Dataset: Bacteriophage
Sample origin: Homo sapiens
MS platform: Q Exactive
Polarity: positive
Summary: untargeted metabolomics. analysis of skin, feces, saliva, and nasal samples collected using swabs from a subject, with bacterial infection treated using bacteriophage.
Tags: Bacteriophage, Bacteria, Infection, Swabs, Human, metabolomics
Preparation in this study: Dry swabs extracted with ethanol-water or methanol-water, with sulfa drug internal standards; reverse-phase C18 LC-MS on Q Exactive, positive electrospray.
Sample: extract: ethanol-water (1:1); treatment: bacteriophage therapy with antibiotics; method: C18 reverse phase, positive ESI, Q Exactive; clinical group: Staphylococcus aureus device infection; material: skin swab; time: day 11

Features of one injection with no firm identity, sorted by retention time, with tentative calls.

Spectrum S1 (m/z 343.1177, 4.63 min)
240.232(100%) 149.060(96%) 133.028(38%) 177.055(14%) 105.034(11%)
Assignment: Tentative composition C19H19O6+.
Annotated peaks: m/z 177.055 C10H9O3+ | m/z 149.060 C9H9O2+ | m/z 133.028 C8H5O2+ | m/z 105.034 C7H5O+

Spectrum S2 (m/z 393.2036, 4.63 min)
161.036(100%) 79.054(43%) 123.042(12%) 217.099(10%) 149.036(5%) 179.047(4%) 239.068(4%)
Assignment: Formula candidates: C18H34O7P+ 0.56; C23H30NaO4+ 0.12. Top candidate: [M+H]+ of C18H33O7P. If C18H34O7P+: peaks explained: 239.068 C8H16O6P+, 217.099 C10H18O3P+, 179.047 C6H12O4P+, 161.036 C6H10O3P+, 149.036 C5H10O3P+, 79.054 C6H7+.

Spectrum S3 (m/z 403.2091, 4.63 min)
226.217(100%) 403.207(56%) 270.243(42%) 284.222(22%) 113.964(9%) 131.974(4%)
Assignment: Tentative composition C21H32NaO6+. A better scan would help confirm this. Much of the strong signal is not assigned to this ion.

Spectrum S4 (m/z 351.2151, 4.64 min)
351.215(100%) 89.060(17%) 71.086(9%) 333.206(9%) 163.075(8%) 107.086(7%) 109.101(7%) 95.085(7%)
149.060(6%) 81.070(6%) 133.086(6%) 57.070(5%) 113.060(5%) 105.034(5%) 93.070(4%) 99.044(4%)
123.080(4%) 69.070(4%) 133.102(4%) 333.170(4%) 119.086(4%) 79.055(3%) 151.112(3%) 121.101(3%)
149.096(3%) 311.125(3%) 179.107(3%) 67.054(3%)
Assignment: Tentative composition C18H32NaO5+. A better scan would help confirm this.
Annotated peaks: m/z 351.215 precursor | m/z 179.107 C11H15O2+ | m/z 163.075 C10H11O2+ | m/z 151.112 C10H15O+ | m/z 149.096 C10H13O+ | m/z 149.060 C9H9O2+ | m/z 133.102 C10H13+ | m/z 123.080 C8H11O+ | m/z 121.101 C9H13+ | m/z 119.086 C9H11+ | m/z 113.060 C6H9O2+ | m/z 109.101 C8H13+ | m/z 107.086 C8H11+ | m/z 105.034 C7H5O+ | m/z 99.044 C5H7O2+ | m/z 95.085 C7H11+ | m/z 93.070 C7H9+ | m/z 81.070 C6H9+ | m/z 79.055 C6H7+ | m/z 71.086 C5H11+ | m/z 69.070 C5H9+ | m/z 67.054 C5H7+ | m/z 57.070 C4H9+

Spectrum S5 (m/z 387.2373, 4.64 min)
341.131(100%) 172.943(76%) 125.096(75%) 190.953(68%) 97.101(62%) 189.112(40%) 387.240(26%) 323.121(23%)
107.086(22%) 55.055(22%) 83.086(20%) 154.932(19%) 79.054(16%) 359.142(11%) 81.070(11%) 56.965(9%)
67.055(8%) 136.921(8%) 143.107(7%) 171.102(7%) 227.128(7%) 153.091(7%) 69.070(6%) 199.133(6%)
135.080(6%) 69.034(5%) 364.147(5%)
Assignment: Ion formula C20H35O7+; adduct and structure open. A better scan would help confirm this. Much of the strong signal is not assigned to this ion.

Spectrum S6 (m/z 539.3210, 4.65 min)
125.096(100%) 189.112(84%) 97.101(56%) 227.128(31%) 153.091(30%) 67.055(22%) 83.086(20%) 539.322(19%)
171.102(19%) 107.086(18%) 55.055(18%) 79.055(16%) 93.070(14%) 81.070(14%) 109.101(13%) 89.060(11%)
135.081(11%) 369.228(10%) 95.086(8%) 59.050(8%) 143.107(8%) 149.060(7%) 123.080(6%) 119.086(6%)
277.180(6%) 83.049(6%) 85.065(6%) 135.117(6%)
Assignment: Tentative composition C29H47O9+. Another ion of the same compound would help confirm this.
Annotated peaks: m/z 539.322 precursor | m/z 369.228 C20H33O6+ | m/z 277.180 C17H25O3+ | m/z 227.128 C12H19O4+ | m/z 189.112 C9H17O4+ | m/z 171.102 C9H15O3+ | m/z 153.091 C9H13O2+ | m/z 149.060 C9H9O2+ | m/z 143.107 C8H15O2+ | m/z 135.117 C10H15+ | m/z 135.081 C9H11O+ | m/z 125.096 C8H13O+ | m/z 123.080 C8H11O+ | m/z 119.086 C9H11+ | m/z 109.101 C8H13+ | m/z 107.086 C8H11+ | m/z 97.101 C7H13+ | m/z 95.086 C7H11+ | m/z 93.070 C7H9+ | m/z 89.060 C4H9O2+ | m/z 85.065 C5H9O+ | m/z 83.086 C6H11+ | m/z 83.049 C5H7O+ | m/z 81.070 C6H9+ | m/z 79.055 C6H7+ | m/z 67.055 C5H7+ | m/z 59.050 C3H7O+ | m/z 55.055 C4H7+

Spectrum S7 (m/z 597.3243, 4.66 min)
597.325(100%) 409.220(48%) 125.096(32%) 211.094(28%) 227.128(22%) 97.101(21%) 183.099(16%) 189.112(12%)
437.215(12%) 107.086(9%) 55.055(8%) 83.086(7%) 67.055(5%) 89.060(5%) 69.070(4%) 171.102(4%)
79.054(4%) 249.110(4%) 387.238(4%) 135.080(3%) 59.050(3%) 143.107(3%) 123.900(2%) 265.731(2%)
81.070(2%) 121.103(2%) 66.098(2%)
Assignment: Tentative composition C29H50NaO11+.
Annotated peaks: m/z 597.325 precursor | m/z 437.215 C21H34NaO8+ | m/z 409.220 C20H34NaO7+ | m/z 387.238 C20H35O7+ | m/z 249.110 C12H18NaO4+ | m/z 227.128 C12H19O4+ | m/z 211.094 C9H16NaO4+ | m/z 189.112 C9H17O4+ | m/z 183.099 C8H16NaO3+ | m/z 171.102 C9H15O3+ | m/z 143.107 C8H15O2+ | m/z 135.080 C9H11O+ | m/z 125.096 C8H13O+ | m/z 107.086 C8H11+ | m/z 97.101 C7H13+ | m/z 89.060 C4H9O2+ | m/z 83.086 C6H11+ | m/z 81.070 C6H9+ | m/z 79.054 C6H7+ | m/z 69.070 C5H9+ | m/z 67.055 C5H7+ | m/z 59.050 C3H7O+ | m/z 55.055 C4H7+

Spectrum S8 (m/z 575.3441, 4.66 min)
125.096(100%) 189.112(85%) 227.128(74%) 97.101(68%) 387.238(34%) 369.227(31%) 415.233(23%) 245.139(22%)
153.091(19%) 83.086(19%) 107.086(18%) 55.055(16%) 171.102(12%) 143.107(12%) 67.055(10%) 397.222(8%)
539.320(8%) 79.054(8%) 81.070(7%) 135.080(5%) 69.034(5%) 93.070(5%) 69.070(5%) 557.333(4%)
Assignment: Tentative composition C29H51O11+.
Annotated peaks: m/z 557.333 C29H49O10+ (H2O lost) | m/z 539.320 C29H47O9+ (2 H2O lost) | m/z 415.233 C21H35O8+ | m/z 397.222 C21H33O7+ | m/z 387.238 C20H35O7+ | m/z 369.227 C20H33O6+ | m/z 245.139 C12H21O5+ | m/z 227.128 C12H19O4+ | m/z 189.112 C9H17O4+ | m/z 171.102 C9H15O3+ | m/z 153.091 C9H13O2+ | m/z 143.107 C8H15O2+ | m/z 135.080 C9H11O+ | m/z 125.096 C8H13O+ | m/z 107.086 C8H11+ | m/z 97.101 C7H13+ | m/z 93.070 C7H9+ | m/z 83.086 C6H11+ | m/z 81.070 C6H9+ | m/z 79.054 C6H7+ | m/z 69.070 C5H9+ | m/z 69.034 C4H5O+ | m/z 67.055 C5H7+ | m/z 55.055 C4H7+

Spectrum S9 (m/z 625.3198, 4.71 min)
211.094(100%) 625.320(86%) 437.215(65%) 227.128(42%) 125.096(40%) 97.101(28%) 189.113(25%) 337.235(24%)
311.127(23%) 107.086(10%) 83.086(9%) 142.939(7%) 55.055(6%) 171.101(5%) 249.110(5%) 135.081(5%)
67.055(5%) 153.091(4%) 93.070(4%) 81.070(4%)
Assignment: Tentative composition C30H50NaO12+.
Annotated peaks: m/z 625.320 precursor | m/z 437.215 C21H34NaO8+ | m/z 337.235 C18H34NaO4+ | m/z 249.110 C12H18NaO4+ | m/z 227.128 C12H19O4+ | m/z 211.094 C9H16NaO4+ | m/z 189.113 C9H17O4+ | m/z 171.101 C9H15O3+ | m/z 153.091 C9H13O2+ | m/z 135.081 C9H11O+ | m/z 125.096 C8H13O+ | m/z 107.086 C8H11+ | m/z 97.101 C7H13+ | m/z 93.070 C7H9+ | m/z 83.086 C6H11+ | m/z 81.070 C6H9+ | m/z 67.055 C5H7+ | m/z 55.055 C4H7+

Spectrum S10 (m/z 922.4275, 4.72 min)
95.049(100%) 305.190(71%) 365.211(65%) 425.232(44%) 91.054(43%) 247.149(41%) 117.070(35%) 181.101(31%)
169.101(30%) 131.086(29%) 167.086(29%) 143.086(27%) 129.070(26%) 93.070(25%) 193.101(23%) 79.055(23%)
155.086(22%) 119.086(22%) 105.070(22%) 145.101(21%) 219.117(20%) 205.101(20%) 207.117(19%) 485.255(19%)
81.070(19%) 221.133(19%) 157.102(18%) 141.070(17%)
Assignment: Low-mass fragments fit 169.101 C13H13+, 157.102 C12H13+, 155.086 C12H11+, 145.101 C11H13+, 143.086 C11H11+, 141.070 C11H9+, 131.086 C10H11+, 129.070 C10H9+, 119.086 C9H11+, 117.070 C9H9+, 105.070 C8H9+, 95.049 C6H7O+, 93.070 C7H9+, 91.054 C7H7+, 81.070 C6H9+, 79.055 C6H7+. Often a marker: 91.054 (benzyl or tropylium); isomers are possible.

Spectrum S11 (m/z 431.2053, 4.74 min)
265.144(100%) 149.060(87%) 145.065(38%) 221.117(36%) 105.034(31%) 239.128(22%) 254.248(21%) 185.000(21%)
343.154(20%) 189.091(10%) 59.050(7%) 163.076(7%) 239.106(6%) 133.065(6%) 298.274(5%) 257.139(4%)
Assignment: Formula candidates: C24H31O7+ 0.13. Low-mass fragments fit 59.050 C3H7O+.

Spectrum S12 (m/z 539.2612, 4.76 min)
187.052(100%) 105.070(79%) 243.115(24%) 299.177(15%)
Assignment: Formula candidates: C29H40NaO8+ 0.67. Top candidate: [M+Na]+ of C29H40O8. Low-mass fragments fit 105.070 C8H9+.

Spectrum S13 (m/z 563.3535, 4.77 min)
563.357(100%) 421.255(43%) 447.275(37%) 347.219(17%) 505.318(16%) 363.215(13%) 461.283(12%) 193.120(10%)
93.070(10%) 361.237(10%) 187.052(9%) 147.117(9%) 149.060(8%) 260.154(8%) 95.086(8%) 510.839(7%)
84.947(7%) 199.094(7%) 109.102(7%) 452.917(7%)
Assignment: Tentative composition C30H52NaO8+. A better scan would help confirm this.
Annotated peaks: m/z 563.357 precursor | m/z 421.255 C22H38NaO6+ | m/z 363.215 C19H32NaO5+ | m/z 347.219 C19H32NaO4+ | m/z 199.094 C8H16NaO4+ | m/z 193.120 C10H18NaO2+ | m/z 149.060 C9H9O2+ | m/z 147.117 C11H15+ | m/z 109.102 C8H13+ | m/z 95.086 C7H11+ | m/z 93.070 C7H9+

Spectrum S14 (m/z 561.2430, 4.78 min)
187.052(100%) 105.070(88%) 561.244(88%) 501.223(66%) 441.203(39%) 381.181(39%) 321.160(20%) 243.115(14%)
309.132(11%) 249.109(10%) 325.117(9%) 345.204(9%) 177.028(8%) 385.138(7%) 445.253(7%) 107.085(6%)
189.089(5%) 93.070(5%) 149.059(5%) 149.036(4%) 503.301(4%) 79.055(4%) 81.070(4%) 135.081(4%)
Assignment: Precursor loses C2H4O2 to 501.223, C6H12O6 to 381.181. Low-mass fragments fit 107.085 C8H11+, 105.070 C8H9+.

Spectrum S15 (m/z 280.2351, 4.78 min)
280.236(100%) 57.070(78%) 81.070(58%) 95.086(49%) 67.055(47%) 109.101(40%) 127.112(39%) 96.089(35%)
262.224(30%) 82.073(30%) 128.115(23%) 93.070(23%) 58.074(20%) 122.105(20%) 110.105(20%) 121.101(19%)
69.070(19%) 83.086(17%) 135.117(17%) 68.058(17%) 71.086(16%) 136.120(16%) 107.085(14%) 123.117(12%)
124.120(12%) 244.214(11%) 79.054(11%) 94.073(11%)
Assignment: Ion formula C18H31O2+; adduct and structure open. Likely class: Fatty Acyls. What was isolated is the M+1 isotope of that ion.
